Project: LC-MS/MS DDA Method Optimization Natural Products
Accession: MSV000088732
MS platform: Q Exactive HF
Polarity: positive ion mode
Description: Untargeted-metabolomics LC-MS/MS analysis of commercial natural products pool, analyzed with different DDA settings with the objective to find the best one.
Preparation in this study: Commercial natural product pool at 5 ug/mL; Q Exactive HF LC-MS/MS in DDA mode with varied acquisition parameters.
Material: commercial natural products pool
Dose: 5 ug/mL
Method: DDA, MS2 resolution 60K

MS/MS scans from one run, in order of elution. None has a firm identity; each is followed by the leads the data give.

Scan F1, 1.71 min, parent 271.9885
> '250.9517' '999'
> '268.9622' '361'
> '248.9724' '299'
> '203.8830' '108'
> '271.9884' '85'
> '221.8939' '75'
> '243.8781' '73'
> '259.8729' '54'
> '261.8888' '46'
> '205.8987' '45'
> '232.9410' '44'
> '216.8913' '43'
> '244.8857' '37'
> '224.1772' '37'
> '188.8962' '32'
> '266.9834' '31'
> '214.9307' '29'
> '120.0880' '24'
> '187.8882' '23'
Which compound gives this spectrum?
Likely inorganic or metal-containing ion.

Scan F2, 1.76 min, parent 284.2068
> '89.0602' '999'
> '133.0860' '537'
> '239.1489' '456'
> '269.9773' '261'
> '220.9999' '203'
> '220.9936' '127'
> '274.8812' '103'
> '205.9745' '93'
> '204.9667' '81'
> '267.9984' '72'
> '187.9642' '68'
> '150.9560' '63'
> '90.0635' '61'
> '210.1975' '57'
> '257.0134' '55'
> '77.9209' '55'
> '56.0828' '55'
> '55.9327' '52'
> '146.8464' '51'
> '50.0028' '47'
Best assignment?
Ion C12H30NO6+, likely [M+NH4]+ of C12H26O6; structure open. Class: Organooxygen compounds. This scan alone may not settle the call.
Candidates for C12H26O6 [M+NH4]+, with the chance of each: 49% 3,6,9,12,15-Pentaoxaheptadecan-1-ol, CCOCCOCCOCCOCCOCCO; 51% none of these
Peak formulas, by exact mass: 89.0602 C4H9O2+; 133.0860 C6H13O3+; 239.1489 C10H23O6+ (C2H7N lost)

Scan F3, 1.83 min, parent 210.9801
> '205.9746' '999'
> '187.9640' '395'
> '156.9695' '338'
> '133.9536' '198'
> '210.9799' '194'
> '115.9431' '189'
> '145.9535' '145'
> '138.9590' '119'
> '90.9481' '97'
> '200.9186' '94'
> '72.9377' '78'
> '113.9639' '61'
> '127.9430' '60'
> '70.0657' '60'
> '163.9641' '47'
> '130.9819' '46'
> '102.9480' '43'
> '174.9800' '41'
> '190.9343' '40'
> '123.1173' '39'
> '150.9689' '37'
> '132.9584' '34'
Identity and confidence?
Likely inorganic or metal-containing ion.

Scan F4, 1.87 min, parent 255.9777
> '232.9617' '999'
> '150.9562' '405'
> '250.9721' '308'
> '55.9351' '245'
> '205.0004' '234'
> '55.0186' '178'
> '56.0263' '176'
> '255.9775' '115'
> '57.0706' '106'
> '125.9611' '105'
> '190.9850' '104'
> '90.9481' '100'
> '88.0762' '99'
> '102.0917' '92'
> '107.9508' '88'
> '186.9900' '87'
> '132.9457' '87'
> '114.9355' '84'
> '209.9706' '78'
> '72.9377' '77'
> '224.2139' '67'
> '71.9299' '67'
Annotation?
Likely inorganic or metal-containing ion.

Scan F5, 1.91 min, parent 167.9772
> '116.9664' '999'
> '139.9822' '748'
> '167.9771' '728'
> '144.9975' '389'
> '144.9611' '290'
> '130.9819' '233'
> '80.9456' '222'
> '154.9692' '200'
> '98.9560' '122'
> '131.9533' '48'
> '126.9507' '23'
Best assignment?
Likely inorganic or metal-containing ion.

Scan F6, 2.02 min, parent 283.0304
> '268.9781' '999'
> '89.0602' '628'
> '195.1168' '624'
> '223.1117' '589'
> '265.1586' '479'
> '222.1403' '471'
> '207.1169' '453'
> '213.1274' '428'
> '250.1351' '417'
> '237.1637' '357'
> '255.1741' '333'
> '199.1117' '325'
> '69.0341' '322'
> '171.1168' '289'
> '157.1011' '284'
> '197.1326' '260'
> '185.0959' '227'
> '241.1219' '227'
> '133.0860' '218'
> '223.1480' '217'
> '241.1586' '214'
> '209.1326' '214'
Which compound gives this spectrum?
Likely inorganic or metal-containing ion. This scan alone may not settle the call.

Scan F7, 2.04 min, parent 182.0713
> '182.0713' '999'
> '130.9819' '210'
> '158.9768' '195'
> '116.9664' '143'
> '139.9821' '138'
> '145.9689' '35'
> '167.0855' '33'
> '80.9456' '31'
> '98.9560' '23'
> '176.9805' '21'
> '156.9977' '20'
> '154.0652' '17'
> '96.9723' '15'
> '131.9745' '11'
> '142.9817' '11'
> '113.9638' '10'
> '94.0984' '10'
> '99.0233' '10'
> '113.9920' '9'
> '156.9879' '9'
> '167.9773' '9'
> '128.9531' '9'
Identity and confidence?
Likely inorganic or metal-containing ion.

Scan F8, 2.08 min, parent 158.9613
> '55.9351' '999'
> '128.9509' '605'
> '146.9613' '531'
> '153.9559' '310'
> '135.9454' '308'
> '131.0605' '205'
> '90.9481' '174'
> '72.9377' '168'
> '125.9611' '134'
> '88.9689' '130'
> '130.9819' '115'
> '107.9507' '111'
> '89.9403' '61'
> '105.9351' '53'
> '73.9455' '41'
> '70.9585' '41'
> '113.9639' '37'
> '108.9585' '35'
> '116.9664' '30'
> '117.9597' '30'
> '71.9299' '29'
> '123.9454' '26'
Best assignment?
Likely inorganic or metal-containing ion.
